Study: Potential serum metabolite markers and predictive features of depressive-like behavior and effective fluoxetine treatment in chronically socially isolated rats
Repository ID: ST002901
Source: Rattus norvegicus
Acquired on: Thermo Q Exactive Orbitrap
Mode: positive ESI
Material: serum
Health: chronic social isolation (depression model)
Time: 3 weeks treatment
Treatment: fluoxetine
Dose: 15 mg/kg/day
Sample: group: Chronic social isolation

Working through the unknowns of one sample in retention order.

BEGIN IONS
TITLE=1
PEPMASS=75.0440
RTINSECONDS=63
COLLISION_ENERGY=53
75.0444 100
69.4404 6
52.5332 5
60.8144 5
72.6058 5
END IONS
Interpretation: Composition C3H7O2+; not identified further. Possibly formed in the source.

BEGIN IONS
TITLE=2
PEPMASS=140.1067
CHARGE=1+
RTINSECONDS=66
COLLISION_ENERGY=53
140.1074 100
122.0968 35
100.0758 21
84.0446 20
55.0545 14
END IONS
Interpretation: Precursor loses H2O to 122.0968, C4H8 to 84.0446. Main product ions: 122.0968 C8H12N+, 100.0758 C5H10NO+, 84.0446 C4H6NO+, 55.0545 C4H7+. Ion C8H14NO+, likely [M+H]+ of C8H13NO; structure open.

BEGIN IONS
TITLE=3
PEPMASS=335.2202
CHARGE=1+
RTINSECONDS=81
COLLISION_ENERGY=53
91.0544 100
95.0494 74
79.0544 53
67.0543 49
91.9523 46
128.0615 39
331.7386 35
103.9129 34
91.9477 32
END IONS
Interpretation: Fragment formulas: 95.0494 C6H7O+, 91.0544 C7H7+, 79.0544 C6H7+. Tentative composition C20H31O4+.

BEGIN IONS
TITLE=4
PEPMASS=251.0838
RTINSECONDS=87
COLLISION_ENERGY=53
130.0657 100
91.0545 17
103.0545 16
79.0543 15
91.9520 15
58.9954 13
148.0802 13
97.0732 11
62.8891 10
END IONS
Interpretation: Tentative composition C12H15N2O2S+. Another ion of the same compound would help confirm this. The spectrum may be mixed.

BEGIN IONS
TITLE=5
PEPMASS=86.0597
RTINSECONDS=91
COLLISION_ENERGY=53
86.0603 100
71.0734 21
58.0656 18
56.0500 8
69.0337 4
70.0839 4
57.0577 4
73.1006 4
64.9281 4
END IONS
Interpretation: Precursor loses NH3 to 69.0337, CO to 58.0656, CH2O to 56.0500. Fragment formulas: 69.0337 C4H5O+, 58.0656 C3H8N+, 56.0500 C3H6N+. Ion C4H8NO+, likely [M+H]+ of C4H7NO; structure open.
Possible structures for C4H7NO [M+H]+ (probability): 13% 2-Pyrrolidinone, OC1=NCCC1 | 4% 1-(aziridin-1-yl)ethanone, CC(=O)N1CC1 | 83% something else

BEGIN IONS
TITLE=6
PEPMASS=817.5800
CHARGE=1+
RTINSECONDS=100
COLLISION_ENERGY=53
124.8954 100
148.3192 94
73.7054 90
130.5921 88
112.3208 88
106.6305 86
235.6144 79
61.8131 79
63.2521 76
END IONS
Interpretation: Composition C48H81O10+; not identified further. A better scan would help confirm this. Much of the strong signal is not assigned to this ion.

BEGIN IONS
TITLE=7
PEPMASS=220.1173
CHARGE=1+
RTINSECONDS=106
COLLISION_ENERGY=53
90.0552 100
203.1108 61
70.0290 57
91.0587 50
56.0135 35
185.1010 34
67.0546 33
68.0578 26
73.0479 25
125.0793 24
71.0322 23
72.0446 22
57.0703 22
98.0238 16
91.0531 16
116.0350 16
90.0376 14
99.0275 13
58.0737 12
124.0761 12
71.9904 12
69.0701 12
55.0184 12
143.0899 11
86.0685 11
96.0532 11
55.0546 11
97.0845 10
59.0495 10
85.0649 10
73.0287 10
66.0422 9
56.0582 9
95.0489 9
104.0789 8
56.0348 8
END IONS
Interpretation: Fragment formulas: 90.0552 C3H8NO2+, 70.0290 C3H4NO+. [M+H]+ of C9H17NO5, probably pantothenic acid, CC(C)(CO)C(O)C(=O)NCCC(=O)O.
Possible structures for C9H17NO5 [M+H]+ (probability): 79% pantothenic acid, CC(C)(CO)C(O)C(=O)NCCC(=O)O | 3% 3-[(2,4-dihydroxy-4-methylpentanoyl)amino]propanoic acid, CC(C)(O)CC(O)C(=O)NCCC(=O)O | 18% something else

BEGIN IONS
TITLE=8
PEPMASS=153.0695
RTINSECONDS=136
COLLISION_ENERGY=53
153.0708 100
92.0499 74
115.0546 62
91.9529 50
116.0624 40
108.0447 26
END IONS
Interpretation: Tentative composition C12H9+. A better scan would help confirm this.

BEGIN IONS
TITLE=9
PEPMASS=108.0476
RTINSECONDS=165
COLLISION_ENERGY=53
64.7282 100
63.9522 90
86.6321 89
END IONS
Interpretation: Tentative composition C3H10NOS+. Another ion of the same compound would help confirm this. Much of the strong signal is not assigned to this ion.

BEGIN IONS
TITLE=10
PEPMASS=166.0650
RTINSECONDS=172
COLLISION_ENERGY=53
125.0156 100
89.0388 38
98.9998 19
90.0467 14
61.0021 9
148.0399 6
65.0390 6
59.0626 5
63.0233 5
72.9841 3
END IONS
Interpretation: Unknown. The spectrum may be mixed.

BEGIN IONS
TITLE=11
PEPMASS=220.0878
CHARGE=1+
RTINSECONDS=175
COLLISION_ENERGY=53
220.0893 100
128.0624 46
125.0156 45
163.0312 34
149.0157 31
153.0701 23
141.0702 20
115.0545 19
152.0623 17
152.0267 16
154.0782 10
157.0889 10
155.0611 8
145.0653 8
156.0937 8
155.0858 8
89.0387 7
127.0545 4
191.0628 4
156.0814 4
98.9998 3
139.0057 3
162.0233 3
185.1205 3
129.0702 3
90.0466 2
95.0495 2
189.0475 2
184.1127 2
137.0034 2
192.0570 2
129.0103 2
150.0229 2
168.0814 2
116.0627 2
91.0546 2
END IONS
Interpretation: Precursor loses C5H8 to 152.0267. Assigned ions: 163.0312 C10H8Cl+, 149.0157 C9H6Cl+, 141.0702 C11H9+, 125.0156 C7H6Cl+. [M+H-H2O]+ of C13H16ClNO, probably Ketamine, CNC1(c2ccccc2Cl)CCCCC1=O.
Possible structures for C13H16ClNO [M+H-H2O]+ (probability): 73% Ketamine, CNC1(c2ccccc2Cl)CCCCC1=O | 4% 1-(2-chlorophenyl)-2-methyliminocyclohexan-1-ol, CN=C1CCCCC1(O)c1ccccc1Cl | 23% something else

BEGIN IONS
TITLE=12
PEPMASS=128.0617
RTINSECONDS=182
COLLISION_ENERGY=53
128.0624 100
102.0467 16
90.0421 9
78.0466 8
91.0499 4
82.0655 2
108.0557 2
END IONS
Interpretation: Precursor loses HF to 108.0557.

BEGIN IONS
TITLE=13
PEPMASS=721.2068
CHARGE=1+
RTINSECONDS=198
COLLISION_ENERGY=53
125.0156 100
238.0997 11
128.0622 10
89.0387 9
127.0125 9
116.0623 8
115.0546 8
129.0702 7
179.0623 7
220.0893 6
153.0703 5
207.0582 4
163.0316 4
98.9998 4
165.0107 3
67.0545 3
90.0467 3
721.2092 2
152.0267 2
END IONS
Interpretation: Unassigned.

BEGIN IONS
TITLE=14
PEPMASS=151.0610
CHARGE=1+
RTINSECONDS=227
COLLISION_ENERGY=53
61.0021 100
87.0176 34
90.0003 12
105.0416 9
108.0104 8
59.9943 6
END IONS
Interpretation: Composition C6H7N4O+; not identified further. A better scan would help confirm this. Much of the strong signal is not assigned to this ion.

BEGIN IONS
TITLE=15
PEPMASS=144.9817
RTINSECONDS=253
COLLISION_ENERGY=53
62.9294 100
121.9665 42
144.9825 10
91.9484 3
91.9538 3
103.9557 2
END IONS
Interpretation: Likely inorganic or metal-containing ion.

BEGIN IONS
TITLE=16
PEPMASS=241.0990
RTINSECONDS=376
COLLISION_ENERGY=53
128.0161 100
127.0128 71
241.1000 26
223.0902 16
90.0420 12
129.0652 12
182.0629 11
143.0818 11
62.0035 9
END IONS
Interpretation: Precursor loses H2O to 223.0902.
